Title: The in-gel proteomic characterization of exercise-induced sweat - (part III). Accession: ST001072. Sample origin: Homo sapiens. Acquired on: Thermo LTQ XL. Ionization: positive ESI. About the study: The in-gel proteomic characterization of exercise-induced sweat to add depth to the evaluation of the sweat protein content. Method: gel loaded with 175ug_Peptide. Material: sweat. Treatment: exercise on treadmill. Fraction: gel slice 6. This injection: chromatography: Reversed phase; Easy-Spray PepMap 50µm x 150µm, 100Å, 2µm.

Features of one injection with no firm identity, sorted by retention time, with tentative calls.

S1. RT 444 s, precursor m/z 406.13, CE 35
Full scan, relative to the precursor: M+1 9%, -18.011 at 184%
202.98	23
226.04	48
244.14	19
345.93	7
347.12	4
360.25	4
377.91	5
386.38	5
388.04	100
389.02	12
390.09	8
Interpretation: Best ion formula, uncertain: C14H25NNaO11+. The call may need more than this one scan.

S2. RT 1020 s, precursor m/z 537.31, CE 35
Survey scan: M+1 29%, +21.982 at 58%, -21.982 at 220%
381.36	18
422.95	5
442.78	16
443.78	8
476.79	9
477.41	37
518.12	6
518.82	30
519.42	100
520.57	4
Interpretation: Best ion formula, uncertain: C33H46O4P+. The call may need more than this one scan.

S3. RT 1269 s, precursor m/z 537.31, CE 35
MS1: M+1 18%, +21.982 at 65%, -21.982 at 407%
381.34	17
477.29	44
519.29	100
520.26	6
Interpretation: Best ion formula, uncertain: C33H46O4P+. The call may need more than this one scan.

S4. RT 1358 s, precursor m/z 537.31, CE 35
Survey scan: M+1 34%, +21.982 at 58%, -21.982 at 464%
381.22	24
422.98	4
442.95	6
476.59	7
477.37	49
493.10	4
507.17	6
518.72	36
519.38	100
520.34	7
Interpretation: Best ion formula, uncertain: C33H46O4P+. The call may need more than this one scan.

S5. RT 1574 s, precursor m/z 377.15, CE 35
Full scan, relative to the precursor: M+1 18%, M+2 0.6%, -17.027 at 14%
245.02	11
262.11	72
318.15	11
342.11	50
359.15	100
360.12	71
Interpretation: Best ion formula, uncertain: C17H21N4O6+. The call may need more than this one scan.

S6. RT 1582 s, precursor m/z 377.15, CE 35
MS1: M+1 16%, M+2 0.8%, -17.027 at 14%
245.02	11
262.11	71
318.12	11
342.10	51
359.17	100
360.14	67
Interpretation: Best ion formula, uncertain: C17H21N4O6+. The call may need more than this one scan.

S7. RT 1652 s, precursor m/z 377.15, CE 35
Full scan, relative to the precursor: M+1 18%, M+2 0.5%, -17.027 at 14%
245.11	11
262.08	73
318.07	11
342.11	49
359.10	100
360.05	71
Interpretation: Best ion formula, uncertain: C17H21N4O6+. The call may need more than this one scan.

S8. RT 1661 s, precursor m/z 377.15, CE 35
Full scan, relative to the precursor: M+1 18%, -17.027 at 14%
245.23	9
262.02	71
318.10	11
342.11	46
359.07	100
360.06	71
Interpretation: Best ion formula, uncertain: C17H21N4O6+. The call may need more than this one scan.

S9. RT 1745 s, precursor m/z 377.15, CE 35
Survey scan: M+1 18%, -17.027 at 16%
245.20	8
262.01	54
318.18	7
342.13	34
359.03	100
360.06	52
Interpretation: Best ion formula, uncertain: C17H21N4O6+. The call may need more than this one scan.

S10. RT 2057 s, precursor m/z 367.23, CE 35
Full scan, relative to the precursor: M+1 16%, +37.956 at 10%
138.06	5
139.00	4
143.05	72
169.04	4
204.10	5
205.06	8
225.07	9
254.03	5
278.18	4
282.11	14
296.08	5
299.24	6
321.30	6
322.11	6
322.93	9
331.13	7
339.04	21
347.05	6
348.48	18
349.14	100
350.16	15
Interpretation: Best ion formula, uncertain: C23H31N2O2+. The call may need more than this one scan.

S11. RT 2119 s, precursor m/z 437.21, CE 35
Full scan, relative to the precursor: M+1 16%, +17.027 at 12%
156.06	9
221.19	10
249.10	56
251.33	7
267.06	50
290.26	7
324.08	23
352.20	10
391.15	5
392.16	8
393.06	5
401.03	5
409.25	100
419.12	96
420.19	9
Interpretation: Best ion formula, uncertain: C21H34NaO8+. The call may need more than this one scan.

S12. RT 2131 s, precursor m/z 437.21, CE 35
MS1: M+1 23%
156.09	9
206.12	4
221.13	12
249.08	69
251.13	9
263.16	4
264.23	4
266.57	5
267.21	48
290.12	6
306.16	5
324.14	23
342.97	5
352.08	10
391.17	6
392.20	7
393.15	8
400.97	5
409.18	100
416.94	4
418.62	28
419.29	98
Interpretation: Best ion formula, uncertain: C21H34NaO8+. The call may need more than this one scan.

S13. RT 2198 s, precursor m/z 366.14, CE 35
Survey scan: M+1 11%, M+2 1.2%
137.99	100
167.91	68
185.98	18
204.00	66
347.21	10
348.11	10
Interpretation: Best ion formula, uncertain: C14H24NO10+. The call may need more than this one scan.

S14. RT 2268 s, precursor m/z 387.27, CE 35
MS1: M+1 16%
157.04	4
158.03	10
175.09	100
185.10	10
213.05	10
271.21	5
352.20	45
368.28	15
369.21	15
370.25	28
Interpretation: Best ion formula, uncertain: C17H35N6O4+. The call may need more than this one scan.

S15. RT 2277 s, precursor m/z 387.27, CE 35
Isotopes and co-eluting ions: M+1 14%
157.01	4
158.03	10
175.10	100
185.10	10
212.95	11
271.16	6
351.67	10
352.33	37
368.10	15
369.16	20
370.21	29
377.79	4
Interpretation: Best ion formula, uncertain: C17H35N6O4+. The call may need more than this one scan.
